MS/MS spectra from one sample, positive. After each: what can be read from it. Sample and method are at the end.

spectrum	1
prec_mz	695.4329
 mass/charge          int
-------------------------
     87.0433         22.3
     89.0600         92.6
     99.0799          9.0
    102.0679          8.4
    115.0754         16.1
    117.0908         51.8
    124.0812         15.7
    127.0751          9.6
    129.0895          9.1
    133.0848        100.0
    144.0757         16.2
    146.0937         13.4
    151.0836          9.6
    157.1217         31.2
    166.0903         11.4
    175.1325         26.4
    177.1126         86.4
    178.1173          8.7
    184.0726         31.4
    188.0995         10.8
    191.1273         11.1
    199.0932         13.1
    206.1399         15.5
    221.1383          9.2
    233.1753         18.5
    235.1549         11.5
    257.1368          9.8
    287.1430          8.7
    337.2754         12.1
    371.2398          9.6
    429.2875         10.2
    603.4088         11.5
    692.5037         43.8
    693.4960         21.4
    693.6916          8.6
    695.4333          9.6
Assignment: Small ions: 115.0754 C6H11O2+, 89.0600 C4H9O2+, 87.0433 C4H7O2+. Observed at 8.3 min.

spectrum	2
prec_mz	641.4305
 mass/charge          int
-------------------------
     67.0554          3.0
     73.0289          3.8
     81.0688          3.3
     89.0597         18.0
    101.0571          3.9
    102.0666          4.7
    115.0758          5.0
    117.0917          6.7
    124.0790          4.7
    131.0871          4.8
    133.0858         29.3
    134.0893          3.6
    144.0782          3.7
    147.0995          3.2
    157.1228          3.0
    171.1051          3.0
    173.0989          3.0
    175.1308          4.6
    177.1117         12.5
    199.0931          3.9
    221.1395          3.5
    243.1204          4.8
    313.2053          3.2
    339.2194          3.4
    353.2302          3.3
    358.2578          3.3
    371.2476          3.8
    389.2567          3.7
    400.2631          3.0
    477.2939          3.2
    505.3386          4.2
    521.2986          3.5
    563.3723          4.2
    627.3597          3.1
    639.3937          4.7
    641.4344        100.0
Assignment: Small ions: 157.1228 C9H17O2+, 117.0917 C6H13O2+, 115.0758 C6H11O2+, 89.0597 C4H9O2+, 73.0289 C3H5O2+. Observed at 8.4 min.

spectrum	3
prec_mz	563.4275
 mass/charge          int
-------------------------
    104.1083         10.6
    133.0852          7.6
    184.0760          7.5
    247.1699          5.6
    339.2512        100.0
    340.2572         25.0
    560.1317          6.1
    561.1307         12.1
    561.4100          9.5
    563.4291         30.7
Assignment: Tentative composition C32H60NaO6+. Observed at 8.5 min.
Fragment ions: 247.1699 C16H23O2+; 339.2512 C18H36NaO4+; 563.4291 C32H60NaO6+ precursor

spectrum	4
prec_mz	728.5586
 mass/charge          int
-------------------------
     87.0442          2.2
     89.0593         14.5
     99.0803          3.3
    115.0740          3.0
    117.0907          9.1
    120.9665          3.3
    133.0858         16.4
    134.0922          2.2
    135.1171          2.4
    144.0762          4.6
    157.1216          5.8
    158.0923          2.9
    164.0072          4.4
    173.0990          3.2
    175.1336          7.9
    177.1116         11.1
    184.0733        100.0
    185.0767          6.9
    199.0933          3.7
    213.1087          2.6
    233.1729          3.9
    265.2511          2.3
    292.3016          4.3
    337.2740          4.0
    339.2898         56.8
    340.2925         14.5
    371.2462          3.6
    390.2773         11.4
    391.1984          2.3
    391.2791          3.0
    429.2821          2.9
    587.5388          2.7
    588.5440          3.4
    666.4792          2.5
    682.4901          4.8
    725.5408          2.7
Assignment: Tentative composition C41H79NO7P+. Likely class: Glycerophospholipids. Observed at 8.5 min.
Fragment ions: 117.0907 C6H13O2+; 157.1216 C9H17O2+; 175.1336 C9H19O3+; 184.0733 C5H15NO4P+; 339.2898 C21H39O3+

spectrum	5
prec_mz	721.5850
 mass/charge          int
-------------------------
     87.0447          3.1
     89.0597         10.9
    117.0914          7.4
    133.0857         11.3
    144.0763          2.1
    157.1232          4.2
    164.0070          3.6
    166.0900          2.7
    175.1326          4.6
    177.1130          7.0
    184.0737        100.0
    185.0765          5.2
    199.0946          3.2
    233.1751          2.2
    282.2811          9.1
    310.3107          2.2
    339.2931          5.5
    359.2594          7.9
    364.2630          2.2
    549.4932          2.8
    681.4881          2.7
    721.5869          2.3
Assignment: C39H82N2O7P+; most likely C39H78NO7P as [M+NH4]+. No structure assigned. Observed at 8.6 min.
Fragment ions: 117.0914 C6H13O2+; 157.1232 C9H17O2+; 175.1326 C9H19O3+; 184.0737 C5H15NO4P+; 721.5869 C39H82N2O7P+ precursor

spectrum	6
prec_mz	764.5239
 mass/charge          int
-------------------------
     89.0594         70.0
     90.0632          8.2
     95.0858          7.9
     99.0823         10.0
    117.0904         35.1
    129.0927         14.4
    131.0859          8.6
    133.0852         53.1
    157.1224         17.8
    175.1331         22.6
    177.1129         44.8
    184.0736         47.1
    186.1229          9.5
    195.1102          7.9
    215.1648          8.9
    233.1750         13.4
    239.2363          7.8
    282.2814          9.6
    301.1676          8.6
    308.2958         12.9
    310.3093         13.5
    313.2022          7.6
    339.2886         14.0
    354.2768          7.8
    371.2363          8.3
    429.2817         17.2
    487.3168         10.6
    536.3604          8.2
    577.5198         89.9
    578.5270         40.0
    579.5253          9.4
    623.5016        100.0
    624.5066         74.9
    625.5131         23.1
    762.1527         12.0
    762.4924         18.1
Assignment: Ion formula C43H75NO8P+; adduct and structure open. Likely class: Glycerophospholipids. Observed at 8.6 min.
Fragment ions: 95.0858 C7H11+; 117.0904 C6H13O2+; 131.0859 C10H11+; 157.1224 C9H17O2+; 175.1331 C9H19O3+; 184.0736 C5H15NO4P+; 215.1648 C12H23O3+; 233.1750 C12H25O4+; 239.2363 C16H31O+; 308.2958 C20H38NO+; 310.3093 C20H40NO+; 313.2022 C17H29O5+; 339.2886 C21H39O3+; 354.2768 C17H41NO4P+; 487.3168 C26H48O6P+; 577.5198 C37H69O4+

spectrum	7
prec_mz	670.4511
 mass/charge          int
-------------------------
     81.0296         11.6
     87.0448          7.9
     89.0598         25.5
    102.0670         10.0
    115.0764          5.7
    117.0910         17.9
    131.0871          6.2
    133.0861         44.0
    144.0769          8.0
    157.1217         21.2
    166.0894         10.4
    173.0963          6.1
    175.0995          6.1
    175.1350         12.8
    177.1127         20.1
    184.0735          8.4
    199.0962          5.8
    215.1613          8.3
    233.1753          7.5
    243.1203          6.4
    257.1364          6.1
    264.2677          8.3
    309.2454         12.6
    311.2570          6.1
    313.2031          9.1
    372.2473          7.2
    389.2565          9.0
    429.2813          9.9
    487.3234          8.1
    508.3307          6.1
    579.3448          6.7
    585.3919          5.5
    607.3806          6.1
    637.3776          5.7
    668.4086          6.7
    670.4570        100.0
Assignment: Small ions: 117.0910 C6H13O2+, 89.0598 C4H9O2+, 87.0448 C4H7O2+. Observed at 8.6 min.

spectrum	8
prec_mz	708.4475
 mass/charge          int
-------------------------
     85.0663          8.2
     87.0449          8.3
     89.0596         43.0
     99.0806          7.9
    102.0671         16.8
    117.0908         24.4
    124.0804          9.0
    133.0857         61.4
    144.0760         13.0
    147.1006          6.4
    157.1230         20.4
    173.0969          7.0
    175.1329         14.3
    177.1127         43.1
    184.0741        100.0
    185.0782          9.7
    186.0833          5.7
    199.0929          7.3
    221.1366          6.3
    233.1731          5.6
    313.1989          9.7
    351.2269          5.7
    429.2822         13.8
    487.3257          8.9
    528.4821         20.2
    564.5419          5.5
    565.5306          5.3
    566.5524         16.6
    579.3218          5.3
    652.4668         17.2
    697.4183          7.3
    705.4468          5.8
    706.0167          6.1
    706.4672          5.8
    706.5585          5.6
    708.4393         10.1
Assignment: Small ions: 157.1230 C9H17O2+, 144.0760 C5H10N3O2+, 99.0806 C6H11O+, 89.0596 C4H9O2+. Observed at 8.7 min.

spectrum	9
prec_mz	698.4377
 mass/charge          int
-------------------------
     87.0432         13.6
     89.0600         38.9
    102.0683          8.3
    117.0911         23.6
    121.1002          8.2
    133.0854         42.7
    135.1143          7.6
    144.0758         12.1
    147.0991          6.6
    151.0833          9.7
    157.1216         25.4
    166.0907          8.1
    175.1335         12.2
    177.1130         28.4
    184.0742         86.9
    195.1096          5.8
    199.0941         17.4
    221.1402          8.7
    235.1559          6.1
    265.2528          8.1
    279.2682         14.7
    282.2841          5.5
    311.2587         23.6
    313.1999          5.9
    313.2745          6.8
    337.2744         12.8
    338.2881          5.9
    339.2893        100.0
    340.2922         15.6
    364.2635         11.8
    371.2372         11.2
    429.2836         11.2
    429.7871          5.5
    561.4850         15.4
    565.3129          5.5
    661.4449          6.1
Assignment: Small ions: 117.0911 C6H13O2+, 89.0600 C4H9O2+. Observed at 8.7 min.

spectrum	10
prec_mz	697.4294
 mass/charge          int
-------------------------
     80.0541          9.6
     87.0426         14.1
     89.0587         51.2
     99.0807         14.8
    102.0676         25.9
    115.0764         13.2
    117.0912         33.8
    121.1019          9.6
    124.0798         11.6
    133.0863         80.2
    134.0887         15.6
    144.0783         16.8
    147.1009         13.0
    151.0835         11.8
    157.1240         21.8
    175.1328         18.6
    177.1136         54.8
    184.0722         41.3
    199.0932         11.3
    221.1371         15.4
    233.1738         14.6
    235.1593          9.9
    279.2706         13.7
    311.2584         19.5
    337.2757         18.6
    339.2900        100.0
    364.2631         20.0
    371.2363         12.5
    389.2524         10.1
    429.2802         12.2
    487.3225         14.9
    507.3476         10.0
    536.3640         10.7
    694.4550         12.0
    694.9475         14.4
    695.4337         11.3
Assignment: Small ions: 121.1019 C9H13+, 117.0912 C6H13O2+, 99.0807 C6H11O+. Observed at 8.7 min.

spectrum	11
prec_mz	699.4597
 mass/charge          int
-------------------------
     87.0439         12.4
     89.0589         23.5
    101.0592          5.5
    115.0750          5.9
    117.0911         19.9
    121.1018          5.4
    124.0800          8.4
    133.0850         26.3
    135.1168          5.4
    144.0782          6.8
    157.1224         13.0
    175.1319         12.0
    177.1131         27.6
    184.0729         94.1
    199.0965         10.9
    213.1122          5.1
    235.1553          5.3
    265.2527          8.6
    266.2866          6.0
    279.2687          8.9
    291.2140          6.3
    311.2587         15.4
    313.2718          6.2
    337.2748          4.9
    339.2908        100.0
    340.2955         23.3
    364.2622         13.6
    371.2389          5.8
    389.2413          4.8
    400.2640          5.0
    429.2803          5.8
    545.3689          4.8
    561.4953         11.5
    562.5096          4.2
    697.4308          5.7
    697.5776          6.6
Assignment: Small ions: 157.1224 C9H17O2+, 135.1168 C10H15+, 121.1018 C9H13+, 117.0911 C6H13O2+, 87.0439 C4H7O2+. Observed at 8.8 min.

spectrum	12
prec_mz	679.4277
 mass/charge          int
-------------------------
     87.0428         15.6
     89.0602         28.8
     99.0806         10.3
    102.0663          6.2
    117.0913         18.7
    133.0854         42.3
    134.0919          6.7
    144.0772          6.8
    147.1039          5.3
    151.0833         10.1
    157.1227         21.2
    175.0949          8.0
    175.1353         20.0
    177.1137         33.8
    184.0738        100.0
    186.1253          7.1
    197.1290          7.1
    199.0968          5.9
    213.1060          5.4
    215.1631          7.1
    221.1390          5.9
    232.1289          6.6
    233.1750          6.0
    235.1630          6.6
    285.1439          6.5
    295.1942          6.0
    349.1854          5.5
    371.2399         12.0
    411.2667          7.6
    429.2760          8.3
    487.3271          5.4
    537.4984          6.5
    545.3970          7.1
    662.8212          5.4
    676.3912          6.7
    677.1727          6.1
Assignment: Small ions: 157.1227 C9H17O2+, 117.0913 C6H13O2+, 102.0663 C3H8N3O+, 99.0806 C6H11O+, 89.0602 C4H9O2+. Observed at 8.8 min.

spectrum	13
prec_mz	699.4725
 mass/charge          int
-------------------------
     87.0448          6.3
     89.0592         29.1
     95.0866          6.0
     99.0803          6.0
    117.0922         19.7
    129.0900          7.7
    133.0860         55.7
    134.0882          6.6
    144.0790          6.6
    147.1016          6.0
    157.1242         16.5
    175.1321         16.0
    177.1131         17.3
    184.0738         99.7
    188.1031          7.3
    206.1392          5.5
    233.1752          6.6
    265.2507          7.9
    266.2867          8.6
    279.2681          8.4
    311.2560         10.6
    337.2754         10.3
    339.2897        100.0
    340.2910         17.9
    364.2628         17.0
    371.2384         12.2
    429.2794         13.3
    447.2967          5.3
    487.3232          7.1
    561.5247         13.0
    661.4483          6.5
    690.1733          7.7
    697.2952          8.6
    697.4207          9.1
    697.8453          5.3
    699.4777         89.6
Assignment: Small ions: 147.1016 C7H15O3+, 89.0592 C4H9O2+, 87.0448 C4H7O2+. Observed at 8.8 min.

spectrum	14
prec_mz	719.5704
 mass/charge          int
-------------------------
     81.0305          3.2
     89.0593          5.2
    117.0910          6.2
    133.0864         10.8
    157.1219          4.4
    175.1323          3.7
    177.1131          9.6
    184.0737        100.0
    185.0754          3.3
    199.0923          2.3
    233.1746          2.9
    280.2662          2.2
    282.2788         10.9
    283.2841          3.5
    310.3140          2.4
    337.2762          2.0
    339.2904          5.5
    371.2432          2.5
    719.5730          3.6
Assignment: Tentative composition C39H80N2O7P+. Observed at 8.9 min.
Fragment ions: 117.0910 C6H13O2+; 157.1219 C9H17O2+; 184.0737 C5H15NO4P+; 282.2788 C18H36NO+; 339.2904 C21H39O3+; 719.5730 C39H80N2O7P+ precursor

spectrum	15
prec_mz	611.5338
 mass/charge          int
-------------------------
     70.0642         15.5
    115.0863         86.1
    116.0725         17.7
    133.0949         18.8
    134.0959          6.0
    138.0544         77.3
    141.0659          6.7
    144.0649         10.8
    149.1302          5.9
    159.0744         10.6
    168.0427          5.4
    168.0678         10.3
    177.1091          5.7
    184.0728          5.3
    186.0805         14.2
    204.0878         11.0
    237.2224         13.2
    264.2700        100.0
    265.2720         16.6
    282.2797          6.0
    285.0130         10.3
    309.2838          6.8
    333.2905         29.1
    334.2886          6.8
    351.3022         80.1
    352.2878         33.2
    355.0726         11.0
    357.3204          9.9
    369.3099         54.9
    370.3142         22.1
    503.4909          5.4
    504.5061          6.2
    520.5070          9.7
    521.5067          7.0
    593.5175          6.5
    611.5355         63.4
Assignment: Tentative composition C36H71N2O5+. Observed at 9.0 min.
Fragment ions: 70.0642 C4H8N+; 115.0863 C5H11N2O+; 138.0544 C7H8NO2+; 141.0659 C6H9N2O2+; 144.0649 C6H10NO3+; 237.2224 C16H29O+; 264.2700 C18H34N+; 282.2797 C18H36NO+; 333.2905 C21H37N2O+; 351.3022 C21H39N2O2+; 369.3099 C21H41N2O3+; 520.5070 C34H66NO2+; 521.5067 C33H65N2O2+; 611.5355 C36H71N2O5+ precursor
Chance of each structure for C36H70N2O5 [M+H]+: CCCCCCCCCCCCCC(CC(=O)NC(CCCN)C(=O)O)OC(=O)CCCCCCCCCCCC(C)C (in silico): 8%; CC(C)CCCCCCCCCCCC(=O)OC(CCCCCCCCCCC(C)C)CC(=O)NC(CCCN)C(=O)O (in silico): 6%; not listed: 86%

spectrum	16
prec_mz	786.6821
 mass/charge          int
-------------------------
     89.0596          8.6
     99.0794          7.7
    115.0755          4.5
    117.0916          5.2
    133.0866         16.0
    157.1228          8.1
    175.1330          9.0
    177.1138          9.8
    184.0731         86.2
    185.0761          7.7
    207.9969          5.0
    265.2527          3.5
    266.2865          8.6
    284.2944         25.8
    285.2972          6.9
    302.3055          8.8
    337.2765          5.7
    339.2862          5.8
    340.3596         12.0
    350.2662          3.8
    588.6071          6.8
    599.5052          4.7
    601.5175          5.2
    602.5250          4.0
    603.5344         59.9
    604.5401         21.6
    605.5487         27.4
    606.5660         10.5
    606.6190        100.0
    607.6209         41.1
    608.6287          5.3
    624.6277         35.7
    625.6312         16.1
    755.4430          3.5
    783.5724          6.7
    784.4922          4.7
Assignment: Neutral losses: C6H10O5 to 624.6277, C6H12O6 to 606.6190. Small ions: 157.1228 C9H17O2+, 117.0916 C6H13O2+, 89.0596 C4H9O2+. Observed at 9.0 min.

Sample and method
Species: Homo sapiens
Instrument: maXis
Preparation in this study: Saliva extracted with standard methanol extraction; C18 reversed-phase UHPLC, Bruker maXis Impact, positive mode LC-MS/MS, 12 min gradient.
Treatment: after tooth brushing
Extract: methanol
Material: saliva
Time: time point 2
Dataset: SEED - Saliva Metabolomics
